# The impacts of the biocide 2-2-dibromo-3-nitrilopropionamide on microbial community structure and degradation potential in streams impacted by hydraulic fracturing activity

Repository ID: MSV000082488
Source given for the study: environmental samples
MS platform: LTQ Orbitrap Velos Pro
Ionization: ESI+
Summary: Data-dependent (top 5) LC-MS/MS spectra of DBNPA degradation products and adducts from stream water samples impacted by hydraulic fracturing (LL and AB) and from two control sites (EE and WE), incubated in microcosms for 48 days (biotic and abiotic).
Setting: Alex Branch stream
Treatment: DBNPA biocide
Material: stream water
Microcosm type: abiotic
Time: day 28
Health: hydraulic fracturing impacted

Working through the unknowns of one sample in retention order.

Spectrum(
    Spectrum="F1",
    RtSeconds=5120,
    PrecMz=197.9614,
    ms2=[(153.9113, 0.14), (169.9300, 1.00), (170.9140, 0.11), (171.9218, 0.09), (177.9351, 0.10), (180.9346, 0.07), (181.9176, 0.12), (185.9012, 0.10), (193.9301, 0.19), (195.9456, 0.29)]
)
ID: Reads as inorganic or metal-containing ion. Estimated probability 0.80.

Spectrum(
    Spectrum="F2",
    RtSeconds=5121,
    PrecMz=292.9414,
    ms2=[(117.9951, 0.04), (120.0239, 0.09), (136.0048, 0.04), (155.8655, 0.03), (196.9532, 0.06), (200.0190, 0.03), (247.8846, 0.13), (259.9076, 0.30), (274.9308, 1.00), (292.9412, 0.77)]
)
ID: Reads as inorganic or metal-containing ion. Estimated probability 0.80.

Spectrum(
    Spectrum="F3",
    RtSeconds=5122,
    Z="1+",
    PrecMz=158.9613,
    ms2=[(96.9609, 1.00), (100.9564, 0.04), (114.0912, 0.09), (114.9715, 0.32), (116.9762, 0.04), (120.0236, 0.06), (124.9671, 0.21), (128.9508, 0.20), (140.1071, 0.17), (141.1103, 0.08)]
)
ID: Reads as inorganic or metal-containing ion. Estimated probability 0.80.

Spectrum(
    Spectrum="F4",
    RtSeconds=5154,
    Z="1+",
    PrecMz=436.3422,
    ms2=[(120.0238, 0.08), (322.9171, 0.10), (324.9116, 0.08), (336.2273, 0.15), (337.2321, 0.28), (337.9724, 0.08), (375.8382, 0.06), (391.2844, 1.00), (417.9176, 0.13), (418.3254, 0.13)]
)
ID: Ion formula probably C26H46NO4+. Estimated probability 0.69.
Fragment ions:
- 391.2844 C24H39O4+ loss of C2H7N
- 336.2273 C20H32O4+•

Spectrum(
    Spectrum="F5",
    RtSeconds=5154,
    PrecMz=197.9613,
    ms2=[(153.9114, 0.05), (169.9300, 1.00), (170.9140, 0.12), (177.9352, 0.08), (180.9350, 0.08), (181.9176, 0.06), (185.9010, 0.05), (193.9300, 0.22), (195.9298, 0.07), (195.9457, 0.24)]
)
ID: Reads as inorganic or metal-containing ion. Estimated probability 0.80.

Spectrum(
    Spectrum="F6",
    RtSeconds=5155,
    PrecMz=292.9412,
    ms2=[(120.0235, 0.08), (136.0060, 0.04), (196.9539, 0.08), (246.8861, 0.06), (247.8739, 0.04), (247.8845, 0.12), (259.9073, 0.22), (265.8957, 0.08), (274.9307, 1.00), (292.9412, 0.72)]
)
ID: Reads as inorganic or metal-containing ion. Estimated probability 0.80.

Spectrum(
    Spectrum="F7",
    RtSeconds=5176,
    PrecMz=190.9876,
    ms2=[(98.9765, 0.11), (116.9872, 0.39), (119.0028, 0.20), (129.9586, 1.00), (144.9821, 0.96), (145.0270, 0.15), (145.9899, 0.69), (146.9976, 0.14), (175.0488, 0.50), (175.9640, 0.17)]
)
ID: Reads as iron adduct ion (FeC4H9NO4+). Estimated probability 0.97.

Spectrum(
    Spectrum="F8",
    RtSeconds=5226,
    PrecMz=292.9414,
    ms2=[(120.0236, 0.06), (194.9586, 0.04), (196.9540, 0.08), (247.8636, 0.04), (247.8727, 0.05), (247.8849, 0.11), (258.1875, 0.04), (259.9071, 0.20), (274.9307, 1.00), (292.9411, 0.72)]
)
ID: Reads as inorganic or metal-containing ion. Estimated probability 0.80.

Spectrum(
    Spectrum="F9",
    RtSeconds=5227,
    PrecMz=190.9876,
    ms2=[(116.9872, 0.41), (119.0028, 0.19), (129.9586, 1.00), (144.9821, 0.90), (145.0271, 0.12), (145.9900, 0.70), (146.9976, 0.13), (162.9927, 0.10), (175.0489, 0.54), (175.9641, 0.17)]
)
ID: Reads as iron adduct ion (FeC4H9NO4+). Estimated probability 0.97.

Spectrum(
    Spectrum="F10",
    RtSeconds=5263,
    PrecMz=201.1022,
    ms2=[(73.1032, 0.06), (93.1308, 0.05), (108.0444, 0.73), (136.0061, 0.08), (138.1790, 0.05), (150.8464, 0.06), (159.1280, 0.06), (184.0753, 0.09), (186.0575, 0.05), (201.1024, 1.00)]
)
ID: Tentatively 4,4`-Oxydianiline, Nc1ccc(Oc2ccc(N)cc2)cc1 (C12H12N2O, [M+H]+). Likely class: Benzene and substituted derivatives. Estimated probability 0.54.
Fragment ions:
- 201.1024 C12H13N2O+ (precursor)
- 184.0753 C12H10NO+ loss of NH3
- 108.0444 C6H6NO+ loss of C6H7N
Chance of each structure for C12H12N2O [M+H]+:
- 4,4`-Oxydianiline, Nc1ccc(Oc2ccc(N)cc2)cc1 (54%)
- other (46%)

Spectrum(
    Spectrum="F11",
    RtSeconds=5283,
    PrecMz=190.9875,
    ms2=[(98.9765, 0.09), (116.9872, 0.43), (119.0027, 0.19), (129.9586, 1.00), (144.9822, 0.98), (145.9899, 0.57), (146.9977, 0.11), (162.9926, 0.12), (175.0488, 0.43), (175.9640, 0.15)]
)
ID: Reads as iron adduct ion (FeC4H9NO4+). Estimated probability 0.97.

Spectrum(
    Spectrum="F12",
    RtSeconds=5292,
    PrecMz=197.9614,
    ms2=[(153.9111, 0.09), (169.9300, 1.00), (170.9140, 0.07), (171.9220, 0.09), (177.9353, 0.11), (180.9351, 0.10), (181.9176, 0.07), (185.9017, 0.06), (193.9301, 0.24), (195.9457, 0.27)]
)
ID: Reads as inorganic or metal-containing ion. Estimated probability 0.80.

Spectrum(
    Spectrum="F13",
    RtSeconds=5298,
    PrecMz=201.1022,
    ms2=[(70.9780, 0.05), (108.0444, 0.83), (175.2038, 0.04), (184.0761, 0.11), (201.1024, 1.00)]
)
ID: Tentatively 4,4`-Oxydianiline, Nc1ccc(Oc2ccc(N)cc2)cc1 (C12H12N2O, [M+H]+). Likely class: Benzene and substituted derivatives. Estimated probability 0.60.
Fragment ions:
- 201.1024 C12H13N2O+ (precursor)
- 184.0761 C12H10NO+ loss of NH3
- 108.0444 C6H6NO+ loss of C6H7N
Chance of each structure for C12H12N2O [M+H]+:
- 4,4`-Oxydianiline, Nc1ccc(Oc2ccc(N)cc2)cc1 (60%)
- other (40%)

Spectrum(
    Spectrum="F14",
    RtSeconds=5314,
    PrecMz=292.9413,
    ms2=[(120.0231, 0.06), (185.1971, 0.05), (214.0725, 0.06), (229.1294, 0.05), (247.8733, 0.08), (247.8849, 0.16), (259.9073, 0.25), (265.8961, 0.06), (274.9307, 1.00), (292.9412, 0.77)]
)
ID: Reads as inorganic or metal-containing ion. Estimated probability 0.80.

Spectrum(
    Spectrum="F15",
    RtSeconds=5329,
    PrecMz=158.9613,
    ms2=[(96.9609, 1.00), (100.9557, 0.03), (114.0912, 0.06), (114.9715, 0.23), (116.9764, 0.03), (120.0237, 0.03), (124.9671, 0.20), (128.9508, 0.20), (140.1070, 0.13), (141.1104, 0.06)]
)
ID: Reads as inorganic or metal-containing ion. Estimated probability 0.80.

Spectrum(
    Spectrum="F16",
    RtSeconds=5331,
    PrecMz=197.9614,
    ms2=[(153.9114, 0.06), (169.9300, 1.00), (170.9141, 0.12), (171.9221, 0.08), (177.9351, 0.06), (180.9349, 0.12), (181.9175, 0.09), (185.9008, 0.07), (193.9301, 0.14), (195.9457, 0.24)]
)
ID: Reads as inorganic or metal-containing ion. Estimated probability 0.80.

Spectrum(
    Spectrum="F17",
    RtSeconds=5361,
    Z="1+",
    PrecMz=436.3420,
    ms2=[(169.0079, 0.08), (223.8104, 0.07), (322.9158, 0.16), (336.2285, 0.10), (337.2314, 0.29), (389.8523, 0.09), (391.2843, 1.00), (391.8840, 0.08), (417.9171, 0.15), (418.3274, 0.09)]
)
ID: Ion formula probably C26H46NO4+. Estimated probability 0.68.
Fragment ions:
- 391.2843 C24H39O4+ loss of C2H7N

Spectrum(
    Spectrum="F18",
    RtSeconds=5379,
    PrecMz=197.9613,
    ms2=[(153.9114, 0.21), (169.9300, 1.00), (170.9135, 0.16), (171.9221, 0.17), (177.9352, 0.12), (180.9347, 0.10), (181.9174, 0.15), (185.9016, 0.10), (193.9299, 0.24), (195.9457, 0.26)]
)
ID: Reads as inorganic or metal-containing ion. Estimated probability 0.80.

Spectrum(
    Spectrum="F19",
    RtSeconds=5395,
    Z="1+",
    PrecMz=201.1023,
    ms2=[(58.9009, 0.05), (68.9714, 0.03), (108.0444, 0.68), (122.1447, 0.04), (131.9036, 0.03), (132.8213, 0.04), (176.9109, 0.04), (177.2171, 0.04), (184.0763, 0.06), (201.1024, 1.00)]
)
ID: Tentatively 4,4`-Oxydianiline, Nc1ccc(Oc2ccc(N)cc2)cc1 (C12H12N2O, [M+H]+). Likely class: Benzene and substituted derivatives. Estimated probability 0.64.
Fragment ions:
- 201.1024 C12H13N2O+ (precursor)
- 184.0763 C12H10NO+ loss of NH3
- 108.0444 C6H6NO+ loss of C6H7N
Chance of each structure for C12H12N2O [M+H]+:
- 4,4`-Oxydianiline, Nc1ccc(Oc2ccc(N)cc2)cc1 (64%)
- other (36%)

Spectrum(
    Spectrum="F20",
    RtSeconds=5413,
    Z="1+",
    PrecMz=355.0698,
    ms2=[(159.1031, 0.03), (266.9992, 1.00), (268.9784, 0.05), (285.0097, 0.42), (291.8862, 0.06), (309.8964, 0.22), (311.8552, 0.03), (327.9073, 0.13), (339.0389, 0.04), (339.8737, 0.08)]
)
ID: Reads as siloxane background ion. Estimated probability 0.95.

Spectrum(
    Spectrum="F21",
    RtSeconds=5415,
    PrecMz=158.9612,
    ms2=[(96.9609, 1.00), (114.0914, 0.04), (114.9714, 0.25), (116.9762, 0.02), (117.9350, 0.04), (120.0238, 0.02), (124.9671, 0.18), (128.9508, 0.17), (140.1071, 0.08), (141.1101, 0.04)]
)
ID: Reads as inorganic or metal-containing ion. Estimated probability 0.80.

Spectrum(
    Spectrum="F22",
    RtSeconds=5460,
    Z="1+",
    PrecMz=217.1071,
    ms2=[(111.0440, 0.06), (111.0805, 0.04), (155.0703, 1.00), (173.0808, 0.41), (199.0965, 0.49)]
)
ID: Ion formula probably C10H17O5+. The call may need more than this one scan. Estimated probability 0.80.
Fragment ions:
- 199.0965 C10H15O4+ loss of H2O
- 173.0808 C8H13O4+ loss of C2H4O
- 155.0703 C8H11O3+ loss of C2H6O2
- 111.0440 C6H7O2+
Chance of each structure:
- bis(2-hydroxyethyl) hexanedioate, O=C(CCCCC(=O)OCCO)OCCO as [M+H-H2O]+ (10%)
- Lactone G (AA-DEG), O=C1CCCCC(=O)OCCOCCO1 as [M+H]+ (10%)
- 6-[2-(2-hydroxyethoxy)ethoxy]-6-oxohexanoic acid, O=C(O)CCCCC(=O)OCCOCCO as [M+H-H2O]+ (7%)
- other (73%)
